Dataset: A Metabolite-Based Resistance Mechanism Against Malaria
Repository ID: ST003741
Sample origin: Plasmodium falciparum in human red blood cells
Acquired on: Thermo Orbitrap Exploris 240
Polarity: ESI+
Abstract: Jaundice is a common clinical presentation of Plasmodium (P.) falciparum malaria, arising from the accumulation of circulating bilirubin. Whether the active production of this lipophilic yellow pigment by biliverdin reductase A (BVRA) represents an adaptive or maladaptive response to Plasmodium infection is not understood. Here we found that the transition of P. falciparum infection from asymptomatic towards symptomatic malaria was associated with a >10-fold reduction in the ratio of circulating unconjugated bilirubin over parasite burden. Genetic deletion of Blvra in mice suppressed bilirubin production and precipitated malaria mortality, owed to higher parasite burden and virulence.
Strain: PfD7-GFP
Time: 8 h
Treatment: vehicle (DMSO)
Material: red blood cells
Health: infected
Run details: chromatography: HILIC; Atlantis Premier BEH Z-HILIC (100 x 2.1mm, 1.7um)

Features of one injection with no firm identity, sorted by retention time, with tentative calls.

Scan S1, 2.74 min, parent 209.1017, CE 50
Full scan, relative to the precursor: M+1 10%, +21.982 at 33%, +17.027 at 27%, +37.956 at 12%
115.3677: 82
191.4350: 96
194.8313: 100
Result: Composition C8H17O6+; not identified further. A better scan would help confirm this. Some main peaks are unassigned, so the spectrum may be mixed.

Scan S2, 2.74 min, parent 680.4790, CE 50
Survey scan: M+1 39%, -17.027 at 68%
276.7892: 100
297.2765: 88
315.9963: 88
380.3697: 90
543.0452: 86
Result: Tentative composition C42H67NO4P+. Another ion of the same compound would help confirm this. Some main peaks are unassigned, so the spectrum may be mixed.

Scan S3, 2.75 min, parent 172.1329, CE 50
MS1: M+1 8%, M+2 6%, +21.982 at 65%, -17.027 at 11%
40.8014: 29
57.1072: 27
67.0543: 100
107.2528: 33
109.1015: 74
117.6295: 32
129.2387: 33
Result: Composition C9H18NO2+; not identified further. Estimated probability 1.00.
Peak assignments: 67.0543 C5H7+ | 109.1015 C8H13+ loss of CH5NO2

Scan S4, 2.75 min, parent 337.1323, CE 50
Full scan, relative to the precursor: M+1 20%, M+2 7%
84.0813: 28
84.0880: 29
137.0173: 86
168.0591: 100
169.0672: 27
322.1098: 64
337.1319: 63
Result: Tentative composition C15H21N4O3S+. Estimated probability 0.69.
Peak assignments: 84.0813 C5H10N+ | 137.0173 C6H5N2S+ | 168.0591 C7H10N3S+ | 169.0672 C9H13OS+ | 322.1098 C14H18N4O3S+• | 337.1319 C15H21N4O3S+ precursor

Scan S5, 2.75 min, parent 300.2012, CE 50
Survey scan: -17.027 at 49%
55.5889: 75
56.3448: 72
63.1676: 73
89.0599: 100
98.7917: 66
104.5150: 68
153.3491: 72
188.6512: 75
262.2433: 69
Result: Composition C12H30NO7+; not identified further. Another ion of the same compound would help confirm this. Some main peaks are unassigned, so the spectrum may be mixed.

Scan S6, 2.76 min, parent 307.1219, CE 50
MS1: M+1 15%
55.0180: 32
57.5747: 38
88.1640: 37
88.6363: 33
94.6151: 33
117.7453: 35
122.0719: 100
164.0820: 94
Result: Tentative composition C14H19N4O2S+. Estimated probability 0.61.
Peak assignments: 55.0180 C3H3O+ | 122.0719 C6H8N3+ | 164.0820 C8H10N3O+

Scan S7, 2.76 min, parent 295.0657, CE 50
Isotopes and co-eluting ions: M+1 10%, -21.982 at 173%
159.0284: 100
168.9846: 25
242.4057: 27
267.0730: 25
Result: Tentative composition C10H8N8NaO2+. Another ion of the same compound would help confirm this. Estimated probability 0.87.
Peak assignments: 159.0284 C5H4N4NaO+

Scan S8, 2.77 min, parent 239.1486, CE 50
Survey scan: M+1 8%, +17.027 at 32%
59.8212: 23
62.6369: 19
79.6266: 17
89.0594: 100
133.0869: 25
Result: Composition C10H23O6+; not identified further. A better scan would help confirm this. Estimated probability 0.96.
Candidates for C10H22O6 [M+H]+, with the chance of each: pentaethylene glycol, OCCOCCOCCOCCOCCO, p=43% | other, p=57%
Peak assignments: 89.0594 C4H9O2+

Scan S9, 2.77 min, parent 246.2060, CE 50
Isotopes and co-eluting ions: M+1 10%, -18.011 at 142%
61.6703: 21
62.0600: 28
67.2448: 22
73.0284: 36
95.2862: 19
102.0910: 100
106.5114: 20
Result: Composition C13H28NO3+; not identified further. Estimated probability 0.97.
Peak assignments: 62.0600 C2H8NO+ | 73.0284 C3H5O2+ | 102.0910 C5H12NO+

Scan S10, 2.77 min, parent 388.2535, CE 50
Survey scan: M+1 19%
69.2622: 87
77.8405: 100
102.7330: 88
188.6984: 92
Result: Tentative composition C16H38NO9+. A better scan would help confirm this. Some main peaks are unassigned, so the spectrum may be mixed.

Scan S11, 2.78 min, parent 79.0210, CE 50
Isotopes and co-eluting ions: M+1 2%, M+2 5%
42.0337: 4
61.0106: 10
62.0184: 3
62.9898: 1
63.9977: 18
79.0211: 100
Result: Likely Dimethyl sulfoxide, C[S+](C)[O-] (C2H6OS, [M+H]+). Estimated probability 0.77.
Candidates for C2H6OS [M+H]+, with the chance of each: Dimethyl sulfoxide, C[S+](C)[O-], p=77% | other, p=23%
Peak assignments: 61.0106 C2H5S+ loss of H2O | 62.9898 CH3OS+ loss of CH4 | 79.0211 C2H7OS+ precursor

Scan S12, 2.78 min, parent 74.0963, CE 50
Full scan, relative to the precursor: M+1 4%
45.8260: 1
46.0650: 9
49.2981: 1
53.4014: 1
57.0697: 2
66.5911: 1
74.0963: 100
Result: Composition C4H12N+; not identified further. Likely class: Organonitrogen compounds. Possibly formed in the source. Estimated probability 1.00.
Peak assignments: 46.0650 C2H8N+ loss of C2H4 | 57.0697 C4H9+ loss of NH3 | 74.0963 C4H12N+ precursor

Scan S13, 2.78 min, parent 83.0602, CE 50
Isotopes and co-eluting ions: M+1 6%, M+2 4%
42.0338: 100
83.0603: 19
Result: Composition C4H7N2+; not identified further. A better scan would help confirm this. Estimated probability 0.98.
Peak assignments: 42.0338 C2H4N+ loss of C2H3N | 83.0603 C4H7N2+ precursor

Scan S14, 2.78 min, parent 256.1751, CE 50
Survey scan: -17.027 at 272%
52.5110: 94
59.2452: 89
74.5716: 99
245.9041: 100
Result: Composition C10H26NO6+; not identified further. Another ion of the same compound would help confirm this. Some main peaks are unassigned, so the spectrum may be mixed.

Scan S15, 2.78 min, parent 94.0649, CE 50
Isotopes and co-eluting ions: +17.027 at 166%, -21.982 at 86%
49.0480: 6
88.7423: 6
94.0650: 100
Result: Tentative composition C6H8N+. Another ion of the same compound would help confirm this.
